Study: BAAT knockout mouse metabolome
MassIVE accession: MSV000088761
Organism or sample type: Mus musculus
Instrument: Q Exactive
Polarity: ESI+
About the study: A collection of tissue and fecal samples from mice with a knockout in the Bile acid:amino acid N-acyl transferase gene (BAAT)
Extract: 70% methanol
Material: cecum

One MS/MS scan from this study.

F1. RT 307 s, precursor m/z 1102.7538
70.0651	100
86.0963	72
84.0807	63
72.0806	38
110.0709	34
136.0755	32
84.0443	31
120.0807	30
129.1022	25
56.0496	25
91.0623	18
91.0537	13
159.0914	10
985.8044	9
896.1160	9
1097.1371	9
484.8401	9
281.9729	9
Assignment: Fragments with one fitting formula: 159.0914 C10H11N2+, 136.0755 C8H10NO+, 129.1022 C6H13N2O+, 120.0807 C8H10N+, 110.0709 C5H8N3+, 91.0537 C7H7+, 86.0963 C5H12N+, 84.0807 C5H10N+, 84.0443 C4H6NO+, 72.0806 C4H10N+, 70.0651 C4H8N+, 56.0496 C3H6N+. Commonly read as 136.0755 (tyrosine immonium), 120.0807 (phenylalanine immonium), 110.0709 (histidine immonium), though other structures fit.
